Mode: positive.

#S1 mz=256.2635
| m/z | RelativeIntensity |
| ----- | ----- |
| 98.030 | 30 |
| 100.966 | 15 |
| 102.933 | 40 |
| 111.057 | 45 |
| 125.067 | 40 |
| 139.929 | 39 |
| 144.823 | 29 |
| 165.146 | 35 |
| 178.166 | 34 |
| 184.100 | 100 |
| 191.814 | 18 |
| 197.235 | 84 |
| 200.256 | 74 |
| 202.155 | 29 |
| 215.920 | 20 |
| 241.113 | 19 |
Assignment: Tentative composition C16H34NO+. A better scan would help confirm this. Much of the strong signal is not assigned to this ion. Eluted at 25.7 min.

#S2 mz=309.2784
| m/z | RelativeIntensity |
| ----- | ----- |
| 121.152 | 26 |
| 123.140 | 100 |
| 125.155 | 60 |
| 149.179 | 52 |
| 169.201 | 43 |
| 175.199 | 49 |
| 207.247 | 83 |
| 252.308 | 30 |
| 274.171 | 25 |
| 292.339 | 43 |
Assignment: Tentative composition C20H37O2+. Much of the strong signal is not assigned to this ion. Eluted at 25.0 min.

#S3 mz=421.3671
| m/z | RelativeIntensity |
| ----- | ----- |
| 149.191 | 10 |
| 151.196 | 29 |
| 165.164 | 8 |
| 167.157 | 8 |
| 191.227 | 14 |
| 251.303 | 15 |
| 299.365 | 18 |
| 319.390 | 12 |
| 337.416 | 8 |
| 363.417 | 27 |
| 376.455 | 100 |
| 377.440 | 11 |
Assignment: Tentative composition C27H49O3+. Much of the strong signal is not assigned to this ion. Eluted at 25.6 min.

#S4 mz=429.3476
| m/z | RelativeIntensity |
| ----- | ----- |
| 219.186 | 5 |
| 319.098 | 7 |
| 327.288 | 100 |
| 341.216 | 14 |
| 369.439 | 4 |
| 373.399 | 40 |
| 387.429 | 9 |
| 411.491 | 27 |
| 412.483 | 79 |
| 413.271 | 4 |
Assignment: Tentative composition C27H45N2O2+. A better scan would help confirm this. Eluted at 25.5 min.

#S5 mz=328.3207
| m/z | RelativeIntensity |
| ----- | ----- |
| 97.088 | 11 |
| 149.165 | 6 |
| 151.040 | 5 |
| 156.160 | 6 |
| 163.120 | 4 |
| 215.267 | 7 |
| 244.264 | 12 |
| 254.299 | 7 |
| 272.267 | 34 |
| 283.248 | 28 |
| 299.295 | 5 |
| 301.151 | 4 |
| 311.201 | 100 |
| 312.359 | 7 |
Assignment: The ion is C20H42NO2+. Much of the strong signal is not assigned to this ion. Eluted at 25.6 min.

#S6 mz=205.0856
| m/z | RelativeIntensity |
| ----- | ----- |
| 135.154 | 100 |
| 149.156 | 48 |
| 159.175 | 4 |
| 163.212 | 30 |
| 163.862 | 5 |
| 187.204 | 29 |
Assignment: Tentative composition C12H13O3+. A better scan would help confirm this. Much of the strong signal is not assigned to this ion. Eluted at 25.5 min.

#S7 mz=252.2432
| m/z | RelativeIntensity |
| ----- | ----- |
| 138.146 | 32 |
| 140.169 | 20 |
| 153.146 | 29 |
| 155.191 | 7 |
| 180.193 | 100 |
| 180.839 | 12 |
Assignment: The ion is C15H30N3+. A better scan would help confirm this. Much of the strong signal is not assigned to this ion. Eluted at 25.5 min.

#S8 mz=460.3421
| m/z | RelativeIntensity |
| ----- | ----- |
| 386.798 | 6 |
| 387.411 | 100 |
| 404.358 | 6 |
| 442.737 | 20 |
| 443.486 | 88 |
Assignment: The ion is C28H46NO4+. A better scan would help confirm this. Much of the strong signal is not assigned to this ion. Eluted at 25.7 min.

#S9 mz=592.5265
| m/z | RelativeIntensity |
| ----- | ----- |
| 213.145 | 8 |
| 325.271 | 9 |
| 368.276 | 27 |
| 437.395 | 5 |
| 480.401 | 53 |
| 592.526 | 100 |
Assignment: Reads as inorganic or metal-containing ion. A better scan would help confirm this. Eluted at 25.4 min.

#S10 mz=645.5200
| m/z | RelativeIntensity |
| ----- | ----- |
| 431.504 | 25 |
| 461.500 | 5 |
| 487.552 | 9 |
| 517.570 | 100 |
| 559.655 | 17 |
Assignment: Reads as inorganic or metal-containing ion. A better scan would help confirm this. Eluted at 24.9 min.

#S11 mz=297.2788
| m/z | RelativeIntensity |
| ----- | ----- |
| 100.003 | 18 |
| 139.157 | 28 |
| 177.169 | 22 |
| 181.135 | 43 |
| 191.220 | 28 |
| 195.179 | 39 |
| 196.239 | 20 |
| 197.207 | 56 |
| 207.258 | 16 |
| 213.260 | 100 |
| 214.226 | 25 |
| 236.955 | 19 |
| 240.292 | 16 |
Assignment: The ion is C19H37O2+. A better scan would help confirm this. Much of the strong signal is not assigned to this ion. Eluted at 25.1 min.

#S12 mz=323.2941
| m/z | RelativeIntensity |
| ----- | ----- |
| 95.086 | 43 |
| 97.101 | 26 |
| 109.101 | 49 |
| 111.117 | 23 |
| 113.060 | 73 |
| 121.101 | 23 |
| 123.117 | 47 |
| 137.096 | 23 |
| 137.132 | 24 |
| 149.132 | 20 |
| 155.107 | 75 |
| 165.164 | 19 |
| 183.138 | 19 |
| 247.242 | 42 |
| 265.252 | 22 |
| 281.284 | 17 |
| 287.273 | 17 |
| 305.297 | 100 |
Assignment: Precursor loses 2 H2O to 287.273, C2H2O to 281.284. By mass alone: 165.164 C12H21+, 149.132 C11H17+, 137.132 C10H17+, 123.117 C9H15+, 121.101 C9H13+, 111.117 C8H15+, 109.101 C8H13+, 97.101 C7H13+, 95.086 C7H11+. Eluted at 25.5 min.

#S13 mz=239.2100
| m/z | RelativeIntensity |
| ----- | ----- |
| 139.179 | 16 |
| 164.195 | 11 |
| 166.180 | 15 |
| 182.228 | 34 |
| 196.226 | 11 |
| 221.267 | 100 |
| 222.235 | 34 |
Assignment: The ion is C14H27N2O+. A better scan would help confirm this. Much of the strong signal is not assigned to this ion. Eluted at 25.2 min.

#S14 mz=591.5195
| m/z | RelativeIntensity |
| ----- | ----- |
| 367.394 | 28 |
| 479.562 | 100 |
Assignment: Reads as inorganic or metal-containing ion. A better scan would help confirm this. Eluted at 25.7 min.

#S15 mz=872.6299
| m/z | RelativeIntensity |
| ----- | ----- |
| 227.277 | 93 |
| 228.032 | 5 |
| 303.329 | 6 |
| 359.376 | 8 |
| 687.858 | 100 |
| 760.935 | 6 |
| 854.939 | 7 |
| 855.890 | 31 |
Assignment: Tentative composition C44H90NO15+. A better scan would help confirm this. Much of the strong signal is not assigned to this ion. Eluted at 25.3 min.

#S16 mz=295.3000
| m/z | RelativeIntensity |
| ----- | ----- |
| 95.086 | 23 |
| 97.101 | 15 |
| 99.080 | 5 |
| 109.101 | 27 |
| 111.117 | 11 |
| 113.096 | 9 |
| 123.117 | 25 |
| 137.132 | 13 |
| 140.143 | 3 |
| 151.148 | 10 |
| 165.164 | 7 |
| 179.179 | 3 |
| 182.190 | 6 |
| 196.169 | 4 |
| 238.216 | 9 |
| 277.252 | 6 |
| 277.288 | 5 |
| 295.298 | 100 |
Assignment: Tentative composition C20H39O+. Eluted at 25.3 min.
Fragment ions: 295.298: C20H39O+ (precursor); 277.288: C20H37+ loss of H2O; 179.179: C13H23+ loss of C7H16O; 165.164: C12H21+ loss of C8H18O; 151.148: C11H19+ loss of C9H20O; 137.132: C10H17+ loss of C10H22O; 123.117: C9H15+ loss of C11H24O; 113.096: C7H13O+ loss of C13H26; 111.117: C8H15+ loss of C12H24O; 109.101: C8H13+ loss of C12H26O; 99.080: C6H11O+ loss of C14H28; 97.101: C7H13+ loss of C13H26O; 95.086: C7H11+

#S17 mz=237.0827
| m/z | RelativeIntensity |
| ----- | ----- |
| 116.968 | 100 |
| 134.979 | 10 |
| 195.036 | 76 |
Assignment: Probably not a sample metabolite as such: calcium adduct ion, CaC8H21O3S+. Eluted at 25.0 min.

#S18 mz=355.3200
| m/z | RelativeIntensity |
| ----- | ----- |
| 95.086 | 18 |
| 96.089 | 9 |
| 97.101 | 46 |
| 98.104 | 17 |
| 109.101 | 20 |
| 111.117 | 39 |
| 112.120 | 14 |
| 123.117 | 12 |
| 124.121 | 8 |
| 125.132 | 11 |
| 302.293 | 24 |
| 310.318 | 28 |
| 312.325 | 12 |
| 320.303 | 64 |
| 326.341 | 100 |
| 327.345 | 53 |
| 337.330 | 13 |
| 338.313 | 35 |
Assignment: Tentative composition C22H43O3+. A better scan would help confirm this. Eluted at 24.9 min.

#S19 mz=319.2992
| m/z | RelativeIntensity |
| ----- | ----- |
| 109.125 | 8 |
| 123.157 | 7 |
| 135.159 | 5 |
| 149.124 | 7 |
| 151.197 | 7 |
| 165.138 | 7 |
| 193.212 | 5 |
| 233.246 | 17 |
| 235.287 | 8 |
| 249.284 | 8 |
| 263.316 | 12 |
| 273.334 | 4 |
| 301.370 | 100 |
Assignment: The ion is C22H39O+. A better scan would help confirm this. Much of the strong signal is not assigned to this ion. Eluted at 25.1 min.

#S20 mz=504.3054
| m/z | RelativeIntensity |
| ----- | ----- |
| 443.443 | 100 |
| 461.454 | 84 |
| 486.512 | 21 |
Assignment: The ion is C23H48NNaO7P+. A better scan would help confirm this. Much of the strong signal is not assigned to this ion. Eluted at 25.1 min.

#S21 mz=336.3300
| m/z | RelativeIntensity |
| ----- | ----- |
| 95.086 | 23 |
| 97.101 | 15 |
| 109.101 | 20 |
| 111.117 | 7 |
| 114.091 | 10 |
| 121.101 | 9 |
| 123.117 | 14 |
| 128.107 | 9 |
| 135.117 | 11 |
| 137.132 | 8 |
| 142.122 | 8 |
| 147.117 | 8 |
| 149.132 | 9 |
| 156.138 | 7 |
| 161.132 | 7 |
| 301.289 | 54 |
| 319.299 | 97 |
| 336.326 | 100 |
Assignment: By mass alone: 135.117 C10H15+, 123.117 C9H15+, 121.101 C9H13+, 111.117 C8H15+, 109.101 C8H13+, 97.101 C7H13+, 95.086 C7H11+. Eluted at 25.0 min.

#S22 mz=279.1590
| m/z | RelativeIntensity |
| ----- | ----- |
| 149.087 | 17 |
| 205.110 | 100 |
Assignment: The ion is C16H23O4+. A better scan would help confirm this. Much of the strong signal is not assigned to this ion. Eluted at 25.2 min.

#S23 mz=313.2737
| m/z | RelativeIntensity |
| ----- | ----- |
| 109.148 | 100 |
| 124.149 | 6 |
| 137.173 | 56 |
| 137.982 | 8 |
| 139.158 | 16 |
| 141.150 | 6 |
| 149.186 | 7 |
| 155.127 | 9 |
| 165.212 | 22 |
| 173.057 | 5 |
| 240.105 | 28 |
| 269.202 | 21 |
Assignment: The ion is C19H37O3+. A better scan would help confirm this. Much of the strong signal is not assigned to this ion. Eluted at 25.8 min.

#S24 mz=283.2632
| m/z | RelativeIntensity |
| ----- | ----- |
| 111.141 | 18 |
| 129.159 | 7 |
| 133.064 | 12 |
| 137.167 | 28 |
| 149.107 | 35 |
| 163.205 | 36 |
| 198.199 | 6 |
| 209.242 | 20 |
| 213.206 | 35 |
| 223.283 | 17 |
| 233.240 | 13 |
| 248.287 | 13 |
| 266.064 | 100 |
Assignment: The ion is C18H35O2+. A better scan would help confirm this. Much of the strong signal is not assigned to this ion. Eluted at 25.2 min.

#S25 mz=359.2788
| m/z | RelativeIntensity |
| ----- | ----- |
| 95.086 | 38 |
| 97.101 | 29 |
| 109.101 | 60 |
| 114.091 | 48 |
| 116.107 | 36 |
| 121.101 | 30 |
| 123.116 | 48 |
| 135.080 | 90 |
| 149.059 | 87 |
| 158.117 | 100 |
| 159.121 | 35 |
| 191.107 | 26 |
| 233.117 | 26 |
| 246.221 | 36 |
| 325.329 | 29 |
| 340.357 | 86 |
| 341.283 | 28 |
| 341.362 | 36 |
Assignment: By mass alone: 123.116 C9H15+, 121.101 C9H13+, 109.101 C8H13+, 97.101 C7H13+, 95.086 C7H11+. Eluted at 25.2 min.

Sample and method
Organism or sample type: Homo sapiens
MS platform: LTQ Orbitrap Velos
Treatment: mock infection
Material: primary human airway epithelial cells
Method: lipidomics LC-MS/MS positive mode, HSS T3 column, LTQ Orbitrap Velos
Time: 24 h
Study: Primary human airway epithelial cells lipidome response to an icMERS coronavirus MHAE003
